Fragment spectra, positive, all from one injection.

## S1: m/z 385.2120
{385.212, 100.0} <precursor>
{220.117, 18.9}
{232.111, 12.2}
{222.100, 9.8}
{258.128, 9.5} <C19H16N+>
{206.094, 7.7}
{233.120, 7.0}
{254.119, 6.4} <C16H16NO2+>
{250.126, 5.8} <C17H16NO+>
{256.111, 5.7} <C19H14N+>
{367.203, 5.5} <C22H27N2O3+>
{182.095, 5.2} <C13H12N+>
{236.109, 5.0} <C16H14NO+>
{310.144, 4.8} <C19H20NO3+>
{217.095, 4.7} <C12H13N2O2+>
{194.063, 4.5}
{254.170, 3.7}
{170.951, 3.6}
{180.084, 3.4}
{137.092, 3.4} <C4H13N2O3+>
{194.094, 3.4}
{266.113, 3.4}
{215.089, 3.3}
{132.051, 3.2}
{307.168, 3.2}
{223.096, 3.1} <C12H15O4+>
{166.076, 3.0}
{238.090, 3.0}
{158.055, 3.0}
{172.076, 3.0} <C11H10NO+>
{281.113, 2.8}
{200.067, 2.7}
{251.133, 2.7}
{268.145, 2.6}
{280.136, 2.6} <C18H18NO2+>
{136.111, 2.6} <C9H14N+>
Assignment: The ion is C22H29N2O4+. A better scan would help confirm this. Observed at 120 s.

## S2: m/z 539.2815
{281.138, 100.0}
{281.091, 15.8}
{207.145, 14.1}
{415.288, 12.2}
{255.149, 10.1}
{171.047, 8.7}
{480.187, 8.7}
{138.059, 8.6}
{229.153, 8.4}
{234.028, 8.4}
{263.123, 7.4} <C13H20NaO4+>
{112.992, 7.2}
{389.056, 6.7}
{169.029, 6.6}
{299.131, 6.6} <C11H23O9+>
{281.026, 6.5}
{280.125, 6.5}
{261.169, 5.6} <C13H25O5+>
{180.102, 5.2}
{332.066, 5.2}
{250.059, 5.0}
Assignment: Ion C26H44NaO10+, likely [2M+Na]+ of C13H22O5; structure open. Another ion of the same compound would help confirm this. Observed at 151 s.

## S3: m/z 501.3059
{241.144, 100.0} <C13H21O4+>
{195.138, 68.8} <C12H19O2+>
{119.085, 41.8} <C9H11+>
{207.138, 37.2} <C13H19O2+>
{135.116, 35.7} <C10H15+>
{177.128, 34.5} <C12H17O+>
{225.149, 24.9} <C13H21O3+>
{149.133, 17.1} <C11H17+>
{223.133, 15.7} <C13H19O3+>
{97.065, 15.0} <C6H9O+>
{242.146, 14.6}
{161.133, 14.4} <C12H17+>
{159.119, 13.7}
{111.080, 13.2} <C7H11O+>
{147.117, 12.8} <C11H15+>
{189.128, 12.6} <C13H17O+>
{137.096, 12.3} <C9H13O+>
{133.100, 11.7} <C10H13+>
{93.069, 11.3} <C7H9+>
{107.086, 10.2} <C8H11+>
{165.128, 10.1} <C11H17O+>
{213.149, 9.9} <C12H21O3+>
{179.143, 9.3} <C12H19O+>
{153.127, 9.1} <C10H17O+>
{105.068, 9.1} <C8H9+>
{95.084, 7.6} <C7H11+>
{181.123, 7.0} <C11H17O2+>
{139.074, 6.8} <C8H11O2+>
{178.132, 6.1}
{151.076, 5.6} <C9H11O2+>
{196.142, 5.6}
{145.101, 4.4} <C11H13+>
{137.131, 4.3} <C10H17+>
{131.085, 4.0}
{226.153, 4.0}
{163.111, 3.9}
Assignment: Ion formula probably C26H45O9+. Observed at 194 s.

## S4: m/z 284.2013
{181.146, 100.0}
{166.122, 66.7} <C10H16NO+>
{128.062, 61.8}
{141.069, 52.7} <C11H9+>
{284.197, 50.4}
{110.059, 30.7} <C6H8NO+>
{91.056, 23.8} <C7H7+>
{96.046, 21.7} <C5H6NO+>
{138.091, 20.5} <C8H12NO+>
{154.075, 19.8}
{155.083, 19.0}
{105.045, 18.8}
{153.068, 18.6}
{95.053, 16.9}
{78.062, 14.7}
{70.024, 14.3}
{131.081, 13.4}
{129.070, 13.1} <C10H9+>
{169.099, 12.6}
{167.134, 12.4}
{71.088, 11.7}
{164.105, 10.2}
{156.087, 9.4}
{199.112, 9.4} <C14H15O+>
{125.083, 8.5}
{115.093, 8.2}
{105.072, 7.5} <C8H9+>
{79.054, 7.3} <C6H7+>
{144.093, 7.3}
{103.044, 7.1}
{182.071, 6.9}
{178.122, 6.7} <C11H16NO+>
{115.053, 6.7} <C9H7+>
{105.908, 6.7}
{139.097, 6.5}
{176.139, 6.4}
Assignment: Ion formula probably C19H26NO+. Observed at 233 s.

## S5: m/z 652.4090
{635.384, 100.0} <C28H59O15+>
{133.086, 85.0} <C6H13O3+ (piece *CCOCCOCCO)>
{652.413, 80.6} <precursor>
{89.059, 58.1} <C4H9O2+ (piece *CCOCCO)>
{177.112, 42.6} <C8H17O4+ (piece *CCOCCOCCOCCO)>
{636.385, 26.2}
{221.140, 21.4} <C10H21O5+ (piece *CCOCCOCCOCCOCCO)>
{309.197, 9.0}
{353.224, 8.3} <C27H29+>
{265.160, 8.1} <C19H21O+>
{87.044, 6.1} <C4H7O2+>
{175.095, 5.7} <C8H15O4+>
{529.325, 4.7}
{255.065, 4.3} <C15H11O4+>
{441.272, 4.1}
{175.069, 3.9}
{73.065, 3.9}
{547.344, 3.2}
{591.244, 3.2}
{73.029, 3.2}
{113.052, 3.2}
{365.010, 2.9}
{135.099, 2.9}
{71.048, 2.8}
{227.114, 2.8}
{97.025, 2.7}
{239.164, 2.7}
{637.398, 2.7}
{134.090, 2.6}
{279.018, 2.6}
{591.374, 2.5}
{268.183, 2.5}
{117.091, 2.5}
{283.175, 2.4}
{343.153, 2.4}
{263.148, 2.4}
Assignment: [M+NH4]+ of C28H58O15, probably HO-PEG14-OH, OCCOCCOCCOCCOCCOCCOCCOCCOCCOCCOCCOCCOCCOCCO. Observed at 132 s.
Structure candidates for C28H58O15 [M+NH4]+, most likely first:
  HO-PEG14-OH, OCCOCCOCCOCCOCCOCCOCCOCCOCCOCCOCCOCCOCCOCCO, p=0.83
  none of these, p=0.17

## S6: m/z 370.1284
{247.077, 100.0} <C17H11O2+>
{289.084, 51.8} <C19H13O3+>
{317.078, 24.4} <C20H13O4+>
{261.087, 22.9}
{171.047, 19.9}
{245.099, 19.0} <C18H13O+>
{131.050, 18.0} <C9H7O+>
{119.047, 17.3}
{159.039, 14.2}
{191.091, 14.2}
{271.073, 13.9} <C19H11O2+>
{248.081, 13.6}
{215.084, 13.4} <C17H11+>
{91.054, 11.4} <C7H7+>
{176.045, 11.2}
{244.089, 11.0}
{219.078, 10.7} <C16H11O+>
{197.062, 9.6}
{233.095, 9.6} <C17H13O+>
{243.076, 9.5}
{116.062, 9.5}
{148.050, 9.3}
{147.043, 8.2} <C9H7O2+>
{318.078, 8.1} <C19H12NO4+>
{218.073, 7.3}
{216.834, 6.7}
{202.076, 6.5}
{231.084, 6.2} <C10H15O6+>
{155.042, 6.1}
{234.208, 6.1}
{262.090, 6.1}
{260.077, 5.3}
{252.084, 5.3} <C12H14NO5+>
{115.055, 5.2} <C9H7+>
{234.070, 5.1}
{263.075, 5.1}
Assignment: [M+NH4]+ of C20H16O6; best candidate, uncertain: OC1C=CC(O)C23OC12C(O)C=CC31Oc2cccc3cccc(c23)O1. Observed at 157 s.
Structure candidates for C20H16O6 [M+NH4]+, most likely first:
  OC1C=CC(O)C23OC12C(O)C=CC31Oc2cccc3cccc(c23)O1, p=0.58
  O=C1CCC(O)C23C=CC(O)C4(Oc5cccc6cccc(c56)O4)C12O3, p=0.04
  none of these, p=0.38

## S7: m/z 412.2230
{157.076, 100.0} <C10H9N2+>
{284.138, 93.3} <C16H18N3O2+>
{283.131, 45.2} <C18H19O3+>
{130.064, 33.7} <C9H8N+>
{352.203, 32.3} <C21H26N3O2+>
{296.137, 20.1} <C17H18N3O2+>
{256.144, 20.1} <C15H18N3O+>
{156.069, 16.4}
{282.126, 14.4}
{185.072, 13.5} <C11H9N2O+>
{370.214, 13.2} <C21H28N3O3+>
{169.076, 13.1} <C11H9N2+>
{146.057, 12.6}
{302.150, 10.8} <C16H20N3O3+>
{285.144, 10.4}
{225.140, 8.3} <C15H17N2+>
{141.100, 6.2}
{175.095, 6.0}
{297.146, 5.7} <C19H21O3+>
{158.079, 5.7}
{184.065, 5.5}
{158.061, 5.4} <C10H8NO+>
{188.145, 5.0} <C13H18N+>
{201.112, 5.0} <C10H17O4+>
{226.120, 4.7} <C10H16N3O3+>
{342.223, 4.5}
{238.133, 4.4} <C15H16N3+>
{255.141, 4.4}
{257.130, 4.3}
{132.043, 3.9}
{155.059, 3.8}
{133.048, 3.7}
{183.067, 3.6}
{324.209, 3.6}
{214.122, 3.5}
{279.302, 3.3}
Assignment: Ion formula probably C23H30N3O4+. Observed at 202 s.

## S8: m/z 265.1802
{265.183, 100.0} <precursor>
{123.043, 93.2} <C7H7O2+>
{121.062, 55.2}
{79.053, 54.8} <C6H7+>
{107.046, 41.7}
{117.071, 36.2} <C9H9+>
{205.121, 32.3} <C13H17O2+>
{115.056, 29.2} <C9H7+>
{93.034, 26.5} <C6H5O+>
{91.053, 25.5} <C7H7+>
{105.072, 25.1}
{163.118, 24.6}
{149.058, 24.0}
{81.032, 24.0} <C5H5O+>
{149.095, 23.8} <C10H13O+>
{116.059, 21.8}
{151.073, 20.7}
{247.171, 19.3} <C16H23O2+>
{187.144, 18.5}
{95.047, 18.1} <C6H7O+>
{169.100, 17.3} <C13H13+>
{93.070, 17.3} <C7H9+>
{135.079, 16.9} <C9H11O+>
{145.105, 16.2}
{229.162, 15.2}
{179.154, 15.1}
{135.046, 14.4} <C8H7O2+>
{175.077, 14.4}
{168.075, 13.6}
{77.039, 12.9} <C6H5+>
{82.075, 12.1}
{201.164, 11.9} <C15H21+>
{105.032, 11.9}
{153.096, 11.9}
{219.178, 10.9}
{133.062, 10.6}
Assignment: The ion is C16H25O3+. Observed at 170 s.
Structure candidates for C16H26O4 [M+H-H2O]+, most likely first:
  CCCCCCC(O)C1CCC2=C(O1)C(O)CCC2=O, p=0.30
  none of these, p=0.70

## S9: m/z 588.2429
{173.096, 100.0} <C12H13O+>
{535.197, 79.5} <C30H31O9+>
{191.107, 79.3} <C12H15O2+>
{553.209, 39.8} <C30H33O10+>
{155.085, 28.8} <C12H11+>
{475.181, 26.9}
{427.156, 18.6}
{493.186, 17.9} <C28H29O8+>
{536.202, 16.8}
{189.091, 15.5} <C12H13O2+>
{192.111, 14.2}
{445.171, 13.3} <C20H29O11+>
{459.181, 13.2}
{331.109, 12.7}
{145.101, 10.7} <C11H13+>
{158.073, 10.6}
{471.144, 10.0} <C28H23O7+>
{303.121, 9.6} <C17H19O5+>
{481.147, 9.4}
{417.162, 9.2}
{449.191, 8.9}
{421.122, 8.7}
{345.113, 8.5}
{361.109, 8.4} <C15H21O10+>
{477.186, 8.1}
{393.129, 7.7} <C23H21O6+>
{172.086, 7.4}
{190.094, 6.9}
{417.122, 6.9} <C21H21O9+>
{494.188, 6.8}
{273.079, 6.7}
{373.107, 6.6}
{287.099, 6.4} <C9H19O10+>
{510.263, 6.3}
{443.152, 6.0}
{332.113, 6.0}
Assignment: Ion formula probably C30H38NO11+. Observed at 171 s.

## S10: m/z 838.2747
{249.076, 100.0} <C13H13O5+>
{151.039, 15.5} <C8H7O3+>
{250.079, 10.9}
{411.129, 9.7} <C19H23O10+>
{207.064, 3.5}
Assignment: Tentatively aloenin, COc1cc(-c2c(C)cc(O)cc2OC2OC(CO)C(O)C(O)C2O)oc(=O)c1 or a related isomer (C19H22O10, [2M+NH4]+). Class: Organooxygen compounds. Another ion of the same compound would help confirm this. Observed at 123 s.

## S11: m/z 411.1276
{249.075, 100.0} <C13H13O5+>
{151.038, 89.0} <C8H7O3+>
{250.079, 21.2}
{231.058, 11.1}
{152.043, 7.2}
{163.063, 7.1}
{207.069, 7.0}
{216.047, 5.5}
{161.052, 5.1}
{291.080, 4.0}
{232.070, 3.8}
{116.060, 3.6}
{325.062, 3.4}
{250.132, 3.3}
{200.999, 3.2}
{81.071, 3.2}
{107.052, 3.1}
{254.996, 3.1}
{248.127, 3.1}
{122.090, 3.1}
{159.008, 3.0}
{169.042, 3.0}
{201.054, 3.0}
{99.042, 2.9}
{247.984, 2.8}
{105.069, 2.7}
{217.049, 2.6}
{179.964, 2.6}
{151.078, 2.5}
{188.049, 2.4}
{153.131, 2.3}
{193.087, 2.3}
{175.038, 2.2}
{181.089, 2.2}
Assignment: Tentatively aloenin, COc1cc(-c2c(C)cc(O)cc2OC2OC(CO)C(O)C(O)C2O)oc(=O)c1 or a related isomer (C19H22O10, [M+H]+). Observed at 135 s.
Structure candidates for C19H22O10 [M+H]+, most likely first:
  aloenin, COc1cc(-c2c(C)cc(O)cc2OC2OC(CO)C(O)C(O)C2O)oc(=O)c1, p=0.41
  COc1ccc(=O)oc1-c1c(C)cc(O)cc1OC1OC(CO)C(O)C(O)C1O, p=0.04
  none of these, p=0.55

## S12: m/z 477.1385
{315.086, 100.0} <C17H15O6+>
{300.062, 26.6}
{316.091, 15.0}
{283.061, 11.0} <C16H11O5+>
{167.034, 8.4} <C8H7O4+>
{255.064, 7.6} <C15H11O4+>
{301.065, 3.6}
{166.028, 3.5}
{243.069, 3.1}
{85.027, 3.0}
{244.072, 2.5}
{259.100, 2.4}
{134.038, 2.1}
Assignment: [M+H]+ of C23H24O11; probably cirsimarin, COc1cc2oc(-c3ccc(OC4OC(CO)C(O)C(O)C4O)cc3)cc(=O)c2c(O)c1OC or a near isomer. Class: Flavonoids. Observed at 158 s.

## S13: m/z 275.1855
{95.087, 100.0} <C7H11+>
{207.138, 77.3} <C13H19O2+>
{161.133, 74.1} <C12H17+>
{179.142, 64.3} <C12H19O+>
{147.117, 53.6} <C11H15+>
{91.054, 42.7} <C7H7+>
{239.163, 38.3} <C14H23O3+>
{119.083, 37.9}
{81.069, 35.3} <C6H9+>
{105.069, 33.0} <C8H9+>
{133.101, 29.5} <C10H13+>
{151.073, 22.9}
{93.072, 22.7} <C7H9+>
{79.055, 16.4} <C6H7+>
{123.080, 15.5} <C8H11O+>
{153.094, 14.3}
{121.098, 14.0}
{135.116, 14.0} <C10H15+>
{165.090, 12.9}
{211.169, 12.7} <C13H23O2+>
{165.129, 11.5} <C11H17O+>
{147.080, 10.7} <C10H11O+>
{113.030, 9.9}
{106.073, 8.8}
{137.095, 8.1} <C9H13O+>
{96.089, 8.1}
{80.020, 8.0}
{91.040, 7.9} <C3H7O3+>
{148.118, 7.4}
{81.016, 7.1}
{122.069, 6.7}
{137.135, 6.5}
{229.067, 6.4}
{111.084, 6.0}
{180.153, 5.8}
{156.981, 5.7}
Assignment: Ion formula probably C14H27O5+. Observed at 166 s.

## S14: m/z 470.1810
{173.095, 100.0} <C12H13O+>
{155.085, 53.0} <C12H11+>
{345.112, 14.0} <C22H17O4+>
{158.072, 9.7}
{174.098, 7.9}
{393.133, 7.7} <C23H21O6+>
{156.088, 6.6}
{453.154, 5.4} <C25H25O8+>
{377.138, 5.3} <C23H21O5+>
{327.098, 4.4}
{145.099, 4.2} <C11H13+>
{303.102, 3.6}
{389.104, 3.1}
{312.076, 2.7}
{299.109, 2.6}
{371.094, 2.2}
Assignment: [M+NH4]+ of C25H24O8; probably COC(=O)C1(Cc2ccc3c(c2)C=CC(C)(C)O3)OC(=O)C(OC)=C1c1ccc(O)c(O)c1 or a near isomer. Class: Benzopyrans. Observed at 207 s.
Structure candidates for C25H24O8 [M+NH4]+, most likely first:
  COC(=O)C1(Cc2ccc3c(c2)C=CC(C)(C)O3)OC(=O)C(OC)=C1c1ccc(O)c(O)c1, p=0.44
  none of these, p=0.56

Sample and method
Mass spectrometer: Maxis II HD Bruker q-TOF
Study design: A spectral library of natural product standards from the NIH NGC collection, analysed by untargeted LC-MS/MS in positive ionization mode. Each run is a pooled well of pure compounds from a 96-well plate, so there are no experimental groups to compare.
Material: 2-(7-hydroxyoctyl)pentanedioic acid
Run type: standard
Dataset: NIH NGC Natural Products 2406 Standards analyzed by untargeted LC-MS/MS in positive ionization mode - part 1
